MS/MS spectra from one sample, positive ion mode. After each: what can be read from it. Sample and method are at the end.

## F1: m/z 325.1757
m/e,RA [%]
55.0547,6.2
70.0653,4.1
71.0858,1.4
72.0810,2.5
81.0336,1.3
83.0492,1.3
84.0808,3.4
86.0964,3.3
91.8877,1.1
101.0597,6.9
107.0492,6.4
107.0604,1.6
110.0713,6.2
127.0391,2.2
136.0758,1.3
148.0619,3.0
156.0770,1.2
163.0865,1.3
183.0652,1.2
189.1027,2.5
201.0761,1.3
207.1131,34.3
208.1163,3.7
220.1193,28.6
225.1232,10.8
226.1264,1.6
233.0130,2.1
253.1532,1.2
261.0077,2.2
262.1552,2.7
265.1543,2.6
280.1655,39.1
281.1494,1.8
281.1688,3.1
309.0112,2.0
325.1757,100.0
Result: Tentative composition C16H25N2O5+. A better scan would help confirm this. RT = 119 s

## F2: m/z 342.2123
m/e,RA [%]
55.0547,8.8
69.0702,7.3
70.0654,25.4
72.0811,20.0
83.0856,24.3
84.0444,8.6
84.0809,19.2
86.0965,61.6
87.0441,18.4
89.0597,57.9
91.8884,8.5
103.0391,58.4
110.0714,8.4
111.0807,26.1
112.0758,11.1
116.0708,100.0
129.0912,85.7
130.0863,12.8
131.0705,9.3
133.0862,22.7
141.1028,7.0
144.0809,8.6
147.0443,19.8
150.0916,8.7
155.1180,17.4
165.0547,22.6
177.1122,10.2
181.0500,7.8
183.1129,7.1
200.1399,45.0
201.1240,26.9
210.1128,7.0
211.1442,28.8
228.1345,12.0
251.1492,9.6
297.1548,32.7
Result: Mass differences fit C2H7N to 297.1548. Small ions: 155.1180 C8H15N2O+, 141.1028 C7H13N2O+, 133.0862 C6H13O3+, 131.0705 C6H11O3+, 130.0863 C6H12NO2+, 129.0912 C7H13O2+, 116.0708 C5H10NO2+, 112.0758 C6H10NO+, 111.0807 C7H11O+, 110.0714 C5H8N3+, 103.0391 C4H7O3+, 89.0597 C4H9O2+, 87.0441 C4H7O2+, 86.0965 C5H12N+, 84.0809 C5H10N+, 84.0444 C4H6NO+, 83.0856 C6H11+, 72.0811 C4H10N+, 70.0654 C4H8N+, 69.0702 C5H9+, 55.0547 C4H7+. Possible markers: 133.0862 (polyethylene glycol unit), 89.0597 (polyethylene glycol unit), 86.0965 (leucine or isoleucine immonium). Candidate ion formulas, none certain: C14H32NO8+ 0.43. RT = 120 s

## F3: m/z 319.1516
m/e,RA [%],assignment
60.0449,4.1,C2H6NO+
70.0656,6.7,C4H8N+
72.0811,15.8,C4H10N+
84.0447,6.4,C4H6NO+
84.0810,8.1,C5H10N+
86.0965,20.6,C5H12N+
87.0555,7.7,C3H7N2O+
87.0999,4.0,
111.0556,3.6,
114.0554,5.9,C5H8NO2+
114.0917,7.5,C6H12NO+
120.0812,4.9,C8H10N+
132.1025,6.6,C6H14NO2+
156.0659,4.7,C7H10NO3+
158.0449,19.6,
159.1128,78.7,C7H15N2O2+
160.1162,11.3,
173.1287,20.6,
174.1321,3.7,
186.0398,12.3,
187.0868,3.7,
187.1080,18.4,C8H15N2O3+
197.1657,4.2,
204.0509,14.1,C8H6N5O2+
225.1598,11.8,
231.0764,8.2,C12H11N2O3+
233.1404,6.4,C12H17N4O+
252.0254,4.4,
259.1191,17.4,C13H15N4O2+
261.1314,8.8,
277.1295,100.0,C13H17N4O3+
278.1329,14.3,
284.1147,8.1,C14H14N5O2+
302.1246,59.5,C14H16N5O3+
303.1276,9.8,
319.1520,77.6,precursor
Result: Tentative composition C14H19N6O3+. A better scan would help confirm this. (p = 0.75). RT = 120 s

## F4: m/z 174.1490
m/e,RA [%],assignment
55.0546,3.2,
57.0703,2.7,
69.0701,13.5,C5H9+
79.0544,2.3,
81.0700,4.3,C6H9+
85.0648,2.1,
90.0549,3.9,
93.0699,6.9,C7H9+
95.0855,6.3,C7H11+
97.0648,5.3,C6H9O+
97.1012,5.8,C7H13+
121.1013,7.1,C9H13+
125.0027,2.0,
139.1119,5.0,C9H15O+
156.1019,30.8,
156.1382,100.0,C9H18NO+
157.1052,3.3,
157.1415,9.7,
174.1490,45.1,precursor
Result: Tentatively 9-aminononanoic acid, NCCCCCCCCC(=O)O (C9H19NO2, [M+H]+). (p = 0.67). RT = 121 s.
Possible structures for C9H19NO2 [M+H]+ (probability): 9-aminononanoic acid, NCCCCCCCCC(=O)O, p=0.67 | something else, p=0.33

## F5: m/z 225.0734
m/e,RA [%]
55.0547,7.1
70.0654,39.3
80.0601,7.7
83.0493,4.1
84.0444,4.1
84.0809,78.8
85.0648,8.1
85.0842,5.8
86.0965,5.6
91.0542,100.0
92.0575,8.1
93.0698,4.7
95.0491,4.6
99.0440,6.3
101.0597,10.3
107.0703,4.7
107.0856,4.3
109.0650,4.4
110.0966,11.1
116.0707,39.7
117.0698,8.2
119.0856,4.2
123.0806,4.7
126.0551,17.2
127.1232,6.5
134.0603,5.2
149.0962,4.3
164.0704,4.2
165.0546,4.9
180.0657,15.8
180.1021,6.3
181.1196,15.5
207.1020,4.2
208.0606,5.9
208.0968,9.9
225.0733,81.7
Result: Small ions: 116.0707 C5H10NO2+, 101.0597 C5H9O2+, 99.0440 C5H7O2+, 85.0648 C5H9O+, 70.0654 C4H8N+, 55.0547 C4H7+. Possible markers: 70.0654 (proline immonium). RT = 121 s

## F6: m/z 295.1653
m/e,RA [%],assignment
55.0547,7.8,C4H7+
70.0654,6.0,C4H8N+
72.0810,7.3,C4H10N+
83.0493,2.4,
84.0810,3.4,
86.0964,7.6,C5H12N+
87.0440,3.2,
89.0597,7.9,
91.0542,2.3,
96.0444,18.0,C5H6NO+
98.0601,3.4,
101.0597,6.8,C5H9O2+
103.0390,10.2,C4H7O3+
112.0757,5.5,C6H10NO+
116.0708,10.2,C5H10NO2+
119.0493,4.0,C8H7O+
121.0649,2.1,
129.1023,3.2,
130.0865,6.8,C6H12NO2+
132.1023,2.3,
133.0862,2.2,
136.0760,100.0,C8H10NO+
137.0793,6.0,
150.0775,5.9,
195.1133,18.8,C10H15N2O2+
231.1126,2.5,
249.1597,2.0,
277.1547,2.8,
295.1651,90.7,precursor
Result: [M+H]+ of C15H22N2O4; probably H-Tyr-Leu-OH, CC(C)CC(NC(=O)C(N)Cc1ccc(O)cc1)C(=O)O or a near isomer. Class: Carboxylic acids and derivatives. (p = 0.86). RT = 122 s.
Possible structures for C15H22N2O4 [M+H]+ (probability): H-Tyr-Ile-OH, CCC(C)C(NC(=O)C(N)Cc1ccc(O)cc1)C(=O)O, p=0.11 | H-Tyr-Leu-OH, CC(C)CC(NC(=O)C(N)Cc1ccc(O)cc1)C(=O)O, p=0.10 | something else, p=0.79

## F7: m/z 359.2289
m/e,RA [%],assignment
70.0654,11.1,C4H8N+
72.0810,47.5,C4H10N+
83.0604,10.2,C4H7N2+
84.0444,14.7,C4H6NO+
84.0810,4.7,C5H10N+
86.0965,100.0,C5H12N+
87.0441,44.0,C4H7O2+
87.0998,4.0,
89.0599,4.6,C4H9O2+
101.0712,3.9,
102.0550,9.0,C4H8NO2+
116.0707,24.7,C5H10NO2+
118.0863,14.3,C5H12NO2+
129.0660,7.0,C5H9N2O2+
129.1025,4.0,
131.0705,11.5,C6H11O3+
132.1021,88.3,C6H14NO2+
133.1057,5.9,
138.0917,8.8,C8H12NO+
155.1182,6.9,C8H15N2O+
182.1290,46.2,C9H16N3O+
183.1131,80.9,C9H15N2O2+
184.1169,6.5,
196.1451,5.0,C10H18N3O+
197.1289,13.9,C10H17N2O2+
200.1397,16.0,C9H18N3O2+
201.1237,41.8,C9H17N2O3+
210.1239,16.2,C10H16N3O2+
211.1079,11.2,C10H15N2O3+
215.1389,13.9,C10H19N2O3+
219.1232,3.7,
228.1339,7.5,C10H18N3O3+
229.1186,5.6,C10H17N2O4+
231.1717,3.6,
341.2184,17.9,C16H29N4O4+
342.2214,3.3,
Result: Tentatively Gln-Val-Leu, CC(C)CC(NC(=O)C(NC(=O)C(N)CCC(N)=O)C(C)C)C(=O)O or a related isomer (C16H30N4O5, [M+H]+). (p = 0.51). RT = 123 s.
Possible structures for C16H30N4O5 [M+H]+ (probability): Gln-Val-Leu, CC(C)CC(NC(=O)C(NC(=O)C(N)CCC(N)=O)C(C)C)C(=O)O, p=0.33 | Gln-Val-Ile, CCC(C)C(NC(=O)C(NC(=O)C(N)CCC(N)=O)C(C)C)C(=O)O, p=0.12 | something else, p=0.55

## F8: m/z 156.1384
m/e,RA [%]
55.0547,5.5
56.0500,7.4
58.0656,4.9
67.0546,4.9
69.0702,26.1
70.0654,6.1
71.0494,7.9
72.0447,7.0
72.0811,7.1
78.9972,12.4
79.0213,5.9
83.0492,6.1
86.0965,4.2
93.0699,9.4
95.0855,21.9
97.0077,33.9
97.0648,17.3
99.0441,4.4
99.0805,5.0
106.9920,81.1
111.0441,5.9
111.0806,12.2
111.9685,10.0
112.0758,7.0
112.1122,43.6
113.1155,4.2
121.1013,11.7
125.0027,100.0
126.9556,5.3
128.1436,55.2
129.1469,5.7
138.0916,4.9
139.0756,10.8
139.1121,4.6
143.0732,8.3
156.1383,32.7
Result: The ion is C9H18NO+. RT = 124 s

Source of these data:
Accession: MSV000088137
